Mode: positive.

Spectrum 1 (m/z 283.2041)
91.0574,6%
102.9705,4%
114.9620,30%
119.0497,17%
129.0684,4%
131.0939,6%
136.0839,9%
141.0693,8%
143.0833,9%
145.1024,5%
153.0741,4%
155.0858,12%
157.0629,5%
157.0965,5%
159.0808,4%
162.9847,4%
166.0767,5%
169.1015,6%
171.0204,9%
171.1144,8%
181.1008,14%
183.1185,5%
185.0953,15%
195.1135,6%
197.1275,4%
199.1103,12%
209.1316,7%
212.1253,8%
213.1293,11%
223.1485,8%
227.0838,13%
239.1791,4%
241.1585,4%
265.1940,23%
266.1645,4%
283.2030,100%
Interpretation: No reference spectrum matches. No confident formula. Losses from the precursor: H2O to 265.1940, C3H6 to 241.1585. Low-mass fragments fit 169.1015 C13H13+, 155.0858 C12H11+, 141.0693 C11H9+. Elutes at 0.5 min.

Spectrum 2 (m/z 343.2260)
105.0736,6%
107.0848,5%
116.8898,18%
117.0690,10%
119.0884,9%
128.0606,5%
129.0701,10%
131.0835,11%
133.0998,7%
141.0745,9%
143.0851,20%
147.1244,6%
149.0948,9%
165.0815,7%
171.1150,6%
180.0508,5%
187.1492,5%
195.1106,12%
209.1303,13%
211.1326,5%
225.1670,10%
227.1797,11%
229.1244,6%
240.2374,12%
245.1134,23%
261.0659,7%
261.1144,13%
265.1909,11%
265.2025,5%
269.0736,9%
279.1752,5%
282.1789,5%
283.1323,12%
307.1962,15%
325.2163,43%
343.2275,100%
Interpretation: The ion is C22H31O3+. Elutes at 0.5 min.

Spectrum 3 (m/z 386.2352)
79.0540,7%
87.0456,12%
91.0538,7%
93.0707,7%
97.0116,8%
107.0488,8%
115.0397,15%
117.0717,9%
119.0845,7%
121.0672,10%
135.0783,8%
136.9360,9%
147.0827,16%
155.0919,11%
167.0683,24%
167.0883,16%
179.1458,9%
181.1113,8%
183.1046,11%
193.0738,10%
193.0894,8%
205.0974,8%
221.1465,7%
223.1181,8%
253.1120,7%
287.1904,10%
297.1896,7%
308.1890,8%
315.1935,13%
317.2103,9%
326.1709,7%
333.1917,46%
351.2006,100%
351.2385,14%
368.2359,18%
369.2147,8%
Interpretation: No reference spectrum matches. No confident formula. Losses from the precursor: H2O + NH3 to 351.2006. Low-mass fragments fit 115.0397 C5H7O3+, 93.0707 C7H9+, 91.0538 C7H7+, 79.0540 C6H7+. Elutes at 0.5 min.

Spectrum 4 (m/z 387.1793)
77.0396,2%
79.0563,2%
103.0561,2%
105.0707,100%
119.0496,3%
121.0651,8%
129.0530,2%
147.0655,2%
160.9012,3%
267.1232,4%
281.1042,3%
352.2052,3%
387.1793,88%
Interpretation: Tentatively Cc1ccc(C2OC3COC(c4ccc(C)cc4)OC3C(C(O)CO)O2)cc1 (C22H26O6, [M+H]+). Confidence 0.56. Elutes at 0.5 min.
Peak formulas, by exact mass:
- m/z 387.1793 C22H27O6+ precursor
- m/z 121.0651 C8H9O+
- m/z 105.0707 C8H9+
Structure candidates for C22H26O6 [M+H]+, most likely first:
- Cc1ccc(C2OC3COC(c4ccc(C)cc4)OC3C(C(O)CO)O2)cc1: 0.56
- Cc1ccccc1C1(C)OC2COC(c3ccccc3)OC2C(C(O)CO)O1: 0.04
- Cc1ccc(C2OCC(C3OC(c4ccc(C)cc4)OC3C(O)CO)O2)cc1: 0.04
- Cc1cccc(C2OC3COC(c4cccc(C)c4)OC3C(C(O)CO)O2)c1: 0.03
- something else: 0.33

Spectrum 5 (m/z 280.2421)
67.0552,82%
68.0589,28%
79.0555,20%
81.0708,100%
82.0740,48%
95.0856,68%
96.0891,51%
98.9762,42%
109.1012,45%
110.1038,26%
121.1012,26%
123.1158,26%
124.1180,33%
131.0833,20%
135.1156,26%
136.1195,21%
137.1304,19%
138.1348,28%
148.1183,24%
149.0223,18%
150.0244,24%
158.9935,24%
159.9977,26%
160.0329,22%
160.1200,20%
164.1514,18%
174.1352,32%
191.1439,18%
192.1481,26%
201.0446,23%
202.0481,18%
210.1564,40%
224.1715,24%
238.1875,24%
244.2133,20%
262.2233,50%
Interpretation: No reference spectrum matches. No confident formula. Low-mass fragments fit 67.0552 C5H7+. Elutes at 0.7 min.

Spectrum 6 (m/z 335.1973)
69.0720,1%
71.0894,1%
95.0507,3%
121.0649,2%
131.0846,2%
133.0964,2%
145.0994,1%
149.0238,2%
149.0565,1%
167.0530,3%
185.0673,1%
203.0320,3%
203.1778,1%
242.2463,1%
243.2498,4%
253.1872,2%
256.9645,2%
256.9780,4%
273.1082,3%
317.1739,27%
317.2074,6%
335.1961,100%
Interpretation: Best ion formula, uncertain: C21H28NaO2+. This ion alone may not settle the call. Elutes at 0.7 min.

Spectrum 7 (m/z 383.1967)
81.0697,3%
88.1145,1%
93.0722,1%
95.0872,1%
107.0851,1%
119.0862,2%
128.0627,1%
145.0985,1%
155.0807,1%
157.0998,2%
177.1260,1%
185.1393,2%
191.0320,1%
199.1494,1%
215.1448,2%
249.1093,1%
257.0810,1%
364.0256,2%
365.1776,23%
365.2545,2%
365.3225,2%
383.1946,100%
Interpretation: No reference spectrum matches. No confident formula. Low-mass fragments fit 119.0862 C9H11+, 107.0851 C8H11+, 81.0697 C6H9+. Elutes at 0.7 min.

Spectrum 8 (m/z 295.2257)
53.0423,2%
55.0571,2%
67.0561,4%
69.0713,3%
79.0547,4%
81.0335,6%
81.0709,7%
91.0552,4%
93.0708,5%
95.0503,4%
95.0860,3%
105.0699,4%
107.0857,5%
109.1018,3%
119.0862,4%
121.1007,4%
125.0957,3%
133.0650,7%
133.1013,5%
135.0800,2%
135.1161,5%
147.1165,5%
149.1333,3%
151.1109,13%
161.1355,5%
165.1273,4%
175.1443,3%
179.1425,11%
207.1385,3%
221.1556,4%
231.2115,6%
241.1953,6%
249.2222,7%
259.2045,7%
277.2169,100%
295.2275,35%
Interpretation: Tentatively the lipid FA 18:3;O (C18H30O3, [M+H]+). Confidence 0.54. Elutes at 0.8 min.
Peak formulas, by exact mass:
- m/z 295.2275 C18H31O3+ precursor
- m/z 277.2169 C18H29O2+ loss of H2O
- m/z 259.2045 C18H27O+ loss of 2 H2O
- m/z 249.2222 C17H29O+ loss of CH2O2
- m/z 241.1953 C18H25+ loss of 3 H2O
- m/z 231.2115 C17H27+ loss of CH2O2 + H2O
- m/z 179.1425 C12H19O+
- m/z 151.1109 C10H15O+
- m/z 147.1165 C11H15+
- m/z 135.1161 C10H15+
- m/z 133.1013 C10H13+
- m/z 133.0650 C9H9O+
- m/z 107.0857 C8H11+
- m/z 95.0503 C6H7O+
- m/z 93.0708 C7H9+
- m/z 81.0709 C6H9+
- m/z 81.0335 C5H5O+

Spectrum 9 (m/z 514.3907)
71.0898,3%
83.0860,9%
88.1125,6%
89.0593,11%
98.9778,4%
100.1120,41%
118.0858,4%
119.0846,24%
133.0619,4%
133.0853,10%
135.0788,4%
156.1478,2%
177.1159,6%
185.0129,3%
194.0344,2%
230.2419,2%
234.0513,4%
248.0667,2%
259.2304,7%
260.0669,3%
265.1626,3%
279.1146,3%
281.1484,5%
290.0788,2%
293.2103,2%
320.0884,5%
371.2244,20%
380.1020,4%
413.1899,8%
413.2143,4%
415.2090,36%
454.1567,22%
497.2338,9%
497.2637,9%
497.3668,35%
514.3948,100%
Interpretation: Best ion formula, uncertain: C25H56NO9+. Confidence 0.81. Elutes at 0.9 min.
Peak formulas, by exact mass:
- m/z 514.3948 C25H56NO9+ precursor
- m/z 497.3668 C25H53O9+ loss of NH3
- m/z 259.2304 C18H29N+•
- m/z 177.1159 C11H15NO+•
- m/z 133.0853 C6H13O3+
- m/z 119.0846 C9H11+
- m/z 89.0593 C4H9O2+
- m/z 83.0860 C6H11+

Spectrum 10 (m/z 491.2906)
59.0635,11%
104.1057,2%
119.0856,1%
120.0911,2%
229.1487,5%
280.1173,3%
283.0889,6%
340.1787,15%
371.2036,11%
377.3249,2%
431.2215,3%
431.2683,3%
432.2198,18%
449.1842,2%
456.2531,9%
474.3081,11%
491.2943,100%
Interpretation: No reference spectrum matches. No confident formula. Losses from the precursor: H2O + NH3 to 456.2531, C3H9N to 432.2198. Low-mass fragments fit 119.0856 C9H11+. Elutes at 1.0 min.

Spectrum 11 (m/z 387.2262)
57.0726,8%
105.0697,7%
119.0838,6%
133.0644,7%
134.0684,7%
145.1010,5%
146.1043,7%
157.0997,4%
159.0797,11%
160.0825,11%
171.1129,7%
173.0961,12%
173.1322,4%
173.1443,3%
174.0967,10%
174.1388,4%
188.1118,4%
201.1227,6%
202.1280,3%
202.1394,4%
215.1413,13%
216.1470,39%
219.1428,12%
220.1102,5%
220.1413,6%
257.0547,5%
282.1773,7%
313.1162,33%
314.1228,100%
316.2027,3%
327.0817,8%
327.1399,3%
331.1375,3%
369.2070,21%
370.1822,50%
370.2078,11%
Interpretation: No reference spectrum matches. No confident formula. Low-mass fragments fit 145.1010 C11H13+, 105.0697 C8H9+. Elutes at 1.1 min.

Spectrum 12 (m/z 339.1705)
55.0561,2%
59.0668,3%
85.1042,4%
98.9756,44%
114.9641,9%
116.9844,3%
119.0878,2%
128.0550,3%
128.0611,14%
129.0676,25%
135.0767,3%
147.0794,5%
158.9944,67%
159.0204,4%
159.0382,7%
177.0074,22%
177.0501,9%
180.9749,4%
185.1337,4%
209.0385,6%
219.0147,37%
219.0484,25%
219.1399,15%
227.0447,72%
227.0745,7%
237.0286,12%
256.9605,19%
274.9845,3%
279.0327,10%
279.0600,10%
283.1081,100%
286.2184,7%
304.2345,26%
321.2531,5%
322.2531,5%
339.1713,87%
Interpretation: Best ion formula, uncertain: C20H23N2O3+. Elutes at 1.1 min.

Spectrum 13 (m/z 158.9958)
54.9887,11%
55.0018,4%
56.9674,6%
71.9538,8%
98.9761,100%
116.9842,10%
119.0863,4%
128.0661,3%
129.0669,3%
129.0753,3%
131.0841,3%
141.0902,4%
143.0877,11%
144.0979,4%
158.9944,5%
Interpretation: Likely inorganic or metal-containing ion. Confidence 0.80. Elutes at 1.1 min.

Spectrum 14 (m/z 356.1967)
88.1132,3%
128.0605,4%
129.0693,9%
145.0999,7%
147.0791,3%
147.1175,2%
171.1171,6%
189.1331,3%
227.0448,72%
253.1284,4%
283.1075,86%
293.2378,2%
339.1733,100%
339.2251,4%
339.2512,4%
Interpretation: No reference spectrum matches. No confident formula. Low-mass fragments fit 171.1171 C13H15+, 129.0693 C10H9+. Elutes at 1.2 min.

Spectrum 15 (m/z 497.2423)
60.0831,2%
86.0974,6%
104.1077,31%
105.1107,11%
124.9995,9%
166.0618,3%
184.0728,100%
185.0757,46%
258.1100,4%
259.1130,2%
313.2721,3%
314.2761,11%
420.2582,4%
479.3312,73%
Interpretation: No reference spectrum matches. No confident formula. Low-mass fragments fit 104.1077 C5H14NO+, 86.0974 C5H12N+. Often a marker: 104.1077 (choline); isomers are possible. Elutes at 1.7 min.

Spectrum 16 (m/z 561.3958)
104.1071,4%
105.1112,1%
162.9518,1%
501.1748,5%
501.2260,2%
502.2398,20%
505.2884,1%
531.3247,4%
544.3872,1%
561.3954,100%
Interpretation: Best ion formula, uncertain: C28H58NaO9+. This ion alone may not settle the call. Elutes at 1.7 min.

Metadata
Species: Rattus norvegicus
This injection: genotype: high capacity runner; feeding state: Fast; treatment: ad libitum feeding; time: 52 weeks of diet; material: plasma; method: reversed phase LC-QTOF
Study: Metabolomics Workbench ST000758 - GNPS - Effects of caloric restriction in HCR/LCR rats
